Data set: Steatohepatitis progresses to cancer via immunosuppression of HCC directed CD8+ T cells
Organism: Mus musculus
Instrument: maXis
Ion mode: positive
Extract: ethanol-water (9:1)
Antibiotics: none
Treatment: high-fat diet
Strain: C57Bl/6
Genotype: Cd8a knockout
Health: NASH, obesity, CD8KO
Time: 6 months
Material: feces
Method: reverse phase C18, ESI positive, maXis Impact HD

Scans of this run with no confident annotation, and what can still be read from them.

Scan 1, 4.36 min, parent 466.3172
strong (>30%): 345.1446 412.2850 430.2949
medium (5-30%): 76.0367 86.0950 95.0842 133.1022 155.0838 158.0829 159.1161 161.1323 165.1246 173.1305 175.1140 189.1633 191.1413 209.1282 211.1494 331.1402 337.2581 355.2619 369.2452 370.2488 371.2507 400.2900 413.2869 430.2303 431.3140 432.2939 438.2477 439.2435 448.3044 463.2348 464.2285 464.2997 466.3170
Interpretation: Ion C26H44NO6+, likely [M+H]+ of C26H43NO6; structure open.

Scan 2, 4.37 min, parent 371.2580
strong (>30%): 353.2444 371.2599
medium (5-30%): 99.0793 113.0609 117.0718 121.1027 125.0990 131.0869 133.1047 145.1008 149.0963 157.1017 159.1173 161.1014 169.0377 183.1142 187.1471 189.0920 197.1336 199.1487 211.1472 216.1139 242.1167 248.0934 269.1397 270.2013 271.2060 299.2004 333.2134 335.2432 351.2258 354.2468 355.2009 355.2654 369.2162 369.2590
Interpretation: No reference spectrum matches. No formula scored well. Precursor loses H2O to 353.2444. Low-mass fragments fit 149.0963 C10H13O+, 145.1008 C11H13+.

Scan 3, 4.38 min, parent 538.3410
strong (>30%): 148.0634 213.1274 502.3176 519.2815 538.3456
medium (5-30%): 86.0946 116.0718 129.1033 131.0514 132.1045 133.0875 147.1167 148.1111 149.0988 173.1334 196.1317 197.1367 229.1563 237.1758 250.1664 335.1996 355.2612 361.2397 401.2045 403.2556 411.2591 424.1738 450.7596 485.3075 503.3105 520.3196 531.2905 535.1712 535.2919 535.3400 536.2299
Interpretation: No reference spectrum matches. No formula scored well. Precursor loses 2 H2O to 502.3176. Low-mass fragments fit 148.1111 C10H14N+, 147.1167 C11H15+.

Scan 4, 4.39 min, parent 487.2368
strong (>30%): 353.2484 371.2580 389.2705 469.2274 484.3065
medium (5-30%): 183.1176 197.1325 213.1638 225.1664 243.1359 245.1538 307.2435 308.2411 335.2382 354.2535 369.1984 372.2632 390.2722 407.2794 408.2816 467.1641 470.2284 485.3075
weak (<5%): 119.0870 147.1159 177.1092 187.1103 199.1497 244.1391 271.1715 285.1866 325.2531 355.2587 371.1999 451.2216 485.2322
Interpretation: Ion formula probably C24H39O8S+.

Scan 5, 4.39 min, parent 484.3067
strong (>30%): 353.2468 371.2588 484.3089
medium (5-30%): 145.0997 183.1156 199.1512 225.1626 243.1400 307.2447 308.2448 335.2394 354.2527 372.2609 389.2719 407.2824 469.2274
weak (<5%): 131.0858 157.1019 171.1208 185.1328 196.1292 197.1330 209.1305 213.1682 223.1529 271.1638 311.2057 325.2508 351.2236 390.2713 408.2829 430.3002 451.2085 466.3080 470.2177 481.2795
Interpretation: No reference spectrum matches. No formula scored well. Low-mass fragments fit 145.0997 C11H13+, 131.0858 C10H11+.

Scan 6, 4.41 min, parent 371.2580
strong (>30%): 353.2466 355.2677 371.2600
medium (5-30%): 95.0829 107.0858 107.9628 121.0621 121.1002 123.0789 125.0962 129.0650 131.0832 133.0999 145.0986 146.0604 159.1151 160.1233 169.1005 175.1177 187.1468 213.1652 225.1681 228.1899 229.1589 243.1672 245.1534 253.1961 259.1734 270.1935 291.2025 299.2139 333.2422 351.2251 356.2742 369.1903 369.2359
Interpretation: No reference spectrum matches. No formula scored well. Precursor loses H2O to 353.2466. Low-mass fragments fit 169.1005 C13H13+, 133.0999 C10H13+, 129.0650 C5H9N2O2+, 125.0962 C8H13O+, 121.1002 C9H13+, 107.0858 C8H11+.

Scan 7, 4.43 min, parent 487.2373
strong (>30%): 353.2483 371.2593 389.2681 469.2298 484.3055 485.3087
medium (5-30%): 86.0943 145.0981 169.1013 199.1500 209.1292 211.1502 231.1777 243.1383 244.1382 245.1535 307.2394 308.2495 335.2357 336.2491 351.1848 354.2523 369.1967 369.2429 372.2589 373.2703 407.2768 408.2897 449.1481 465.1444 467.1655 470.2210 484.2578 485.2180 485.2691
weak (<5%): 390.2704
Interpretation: Ion formula probably C24H39O8S+.
Annotated peaks: m/z 407.2768 C24H39O5+ (SO3 lost); m/z 389.2681 C24H37O4+ (H2O4S lost); m/z 371.2593 C21H39O3S+; m/z 369.2429 C21H37O3S+; m/z 353.2483 C21H37O2S+; m/z 307.2394 C23H31+; m/z 245.1535 C16H21O2+; m/z 243.1383 C16H19O2+; m/z 231.1777 C13H27OS+; m/z 211.1502 C13H23S+; m/z 199.1500 C12H23S+; m/z 169.1013 C13H13+

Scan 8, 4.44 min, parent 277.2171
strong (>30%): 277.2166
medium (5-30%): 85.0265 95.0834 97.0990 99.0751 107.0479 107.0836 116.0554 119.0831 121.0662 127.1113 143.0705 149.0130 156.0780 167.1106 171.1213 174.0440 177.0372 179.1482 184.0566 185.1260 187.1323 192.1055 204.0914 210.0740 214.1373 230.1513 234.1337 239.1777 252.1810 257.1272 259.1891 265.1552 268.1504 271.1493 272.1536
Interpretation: Ion formula probably C18H29O2+.

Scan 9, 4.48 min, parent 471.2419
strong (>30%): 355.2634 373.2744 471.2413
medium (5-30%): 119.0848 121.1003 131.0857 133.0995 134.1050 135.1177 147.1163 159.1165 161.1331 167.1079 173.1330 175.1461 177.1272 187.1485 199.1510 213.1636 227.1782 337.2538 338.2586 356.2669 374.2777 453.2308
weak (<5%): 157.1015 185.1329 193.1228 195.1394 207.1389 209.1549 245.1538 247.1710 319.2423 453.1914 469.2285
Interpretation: Ion formula probably C24H39O7S+.
Annotated peaks: m/z 471.2413 C24H39O7S+ precursor; m/z 453.2308 C24H37O6S+ (H2O lost); m/z 355.2634 C21H39O2S+; m/z 337.2538 C21H37OS+; m/z 247.1710 C13H27O2S+; m/z 227.1782 C17H23+; m/z 213.1636 C16H21+; m/z 199.1510 C12H23S+; m/z 177.1272 C12H17O+; m/z 159.1165 C12H15+; m/z 147.1163 C11H15+; m/z 131.0857 C10H11+; m/z 121.1003 C9H13+; m/z 119.0848 C9H11+

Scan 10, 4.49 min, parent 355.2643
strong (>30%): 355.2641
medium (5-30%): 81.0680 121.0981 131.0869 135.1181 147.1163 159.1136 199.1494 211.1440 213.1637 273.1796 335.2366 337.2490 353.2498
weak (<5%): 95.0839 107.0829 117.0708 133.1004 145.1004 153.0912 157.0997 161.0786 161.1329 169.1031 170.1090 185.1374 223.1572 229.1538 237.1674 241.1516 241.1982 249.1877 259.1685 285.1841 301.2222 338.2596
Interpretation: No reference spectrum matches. No formula scored well. Low-mass fragments fit 153.0912 C9H13O2+, 147.1163 C11H15+, 145.1004 C11H13+, 133.1004 C10H13+.

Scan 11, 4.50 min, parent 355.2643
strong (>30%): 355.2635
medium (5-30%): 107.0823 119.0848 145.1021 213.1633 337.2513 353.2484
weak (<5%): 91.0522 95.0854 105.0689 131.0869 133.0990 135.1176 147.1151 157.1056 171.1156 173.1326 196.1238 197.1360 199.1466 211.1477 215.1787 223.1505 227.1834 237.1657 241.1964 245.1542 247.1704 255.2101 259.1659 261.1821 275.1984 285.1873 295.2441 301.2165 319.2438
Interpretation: The ion is C24H35O2+.

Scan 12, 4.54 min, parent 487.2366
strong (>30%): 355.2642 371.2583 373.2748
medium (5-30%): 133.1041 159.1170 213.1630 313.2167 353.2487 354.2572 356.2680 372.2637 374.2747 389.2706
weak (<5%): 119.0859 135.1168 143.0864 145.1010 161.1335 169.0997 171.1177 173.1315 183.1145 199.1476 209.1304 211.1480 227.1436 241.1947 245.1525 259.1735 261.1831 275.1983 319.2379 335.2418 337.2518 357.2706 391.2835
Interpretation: Ion C24H39O8S+, likely [M+H]+ of C24H38O8S; structure open.
Chance of each structure for C24H38O8S [M+H]+: CC(CCC(=O)O)C1CCC2C3C(OS(=O)(=O)O)CC4CC(=O)CCC4(C)C3CC(O)C12C: 0.25; none of these: 0.75
Annotated peaks: m/z 371.2583 C21H39O3S+; m/z 355.2642 C21H39O2S+; m/z 353.2487 C21H37O2S+; m/z 245.1525 C16H21O2+; m/z 213.1630 C16H21+; m/z 199.1476 C15H19+; m/z 159.1170 C12H15+; m/z 145.1010 C11H13+; m/z 133.1041 C7H17S+; m/z 119.0859 C9H11+

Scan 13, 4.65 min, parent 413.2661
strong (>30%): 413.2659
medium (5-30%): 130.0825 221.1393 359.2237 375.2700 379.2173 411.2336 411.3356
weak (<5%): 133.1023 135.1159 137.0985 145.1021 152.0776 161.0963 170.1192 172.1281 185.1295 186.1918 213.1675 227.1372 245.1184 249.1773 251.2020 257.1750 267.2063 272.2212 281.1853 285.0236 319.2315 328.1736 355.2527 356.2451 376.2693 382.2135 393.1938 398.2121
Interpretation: Ion formula probably C24H38NaO4+.

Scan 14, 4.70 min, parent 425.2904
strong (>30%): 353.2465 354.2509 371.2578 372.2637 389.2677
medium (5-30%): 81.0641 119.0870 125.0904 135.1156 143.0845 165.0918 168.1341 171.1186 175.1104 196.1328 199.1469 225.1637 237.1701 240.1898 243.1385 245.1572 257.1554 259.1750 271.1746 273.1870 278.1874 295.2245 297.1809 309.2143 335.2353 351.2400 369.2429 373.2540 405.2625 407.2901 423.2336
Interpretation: The ion is C24H41O6+.

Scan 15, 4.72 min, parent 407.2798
strong (>30%): 353.2472 355.2661 371.2564 373.2761 389.2678 407.2809
medium (5-30%): 121.1007 133.1037 145.1021 147.1127 157.1000 159.1156 161.1338 169.1019 171.1181 185.1387 197.0963 207.1429 213.1599 231.1364 237.1551 243.1337 287.2034 325.2513 335.2382 343.2660 351.2277 352.2365 354.2538 356.2632 369.2484 372.2732 374.2781 387.2459 390.2703 405.2703
Interpretation: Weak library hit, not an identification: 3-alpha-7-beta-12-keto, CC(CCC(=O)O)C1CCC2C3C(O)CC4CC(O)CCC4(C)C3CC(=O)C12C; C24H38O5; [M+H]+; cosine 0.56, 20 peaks. Formula candidates: C24H39O5+, score 0.88. If right, neutral C24H38O5, [M+H]+. Assuming C24H39O5+: fragment formulas: 389.2678 C24H37O4+, 371.2564 C24H35O3+, 353.2472 C24H33O2+, 325.2513 C23H33O+, 231.1364 C15H19O2+, 197.0963 C14H13O+, 159.1156 C12H15+, 157.1000 C12H13+, 121.1007 C9H13+. Precursor loses H2O to 389.2678, 2 H2O to 371.2564, 3 H2O to 353.2472.

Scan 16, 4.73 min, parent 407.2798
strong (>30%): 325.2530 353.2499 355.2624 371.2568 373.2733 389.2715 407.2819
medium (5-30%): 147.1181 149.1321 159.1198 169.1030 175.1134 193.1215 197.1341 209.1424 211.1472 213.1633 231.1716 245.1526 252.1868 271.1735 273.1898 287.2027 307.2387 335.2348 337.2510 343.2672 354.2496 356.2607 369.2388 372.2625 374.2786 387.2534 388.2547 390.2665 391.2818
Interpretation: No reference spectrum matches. No formula scored well. Precursor loses 2 H2O to 371.2568. Low-mass fragments fit 149.1321 C11H17+.
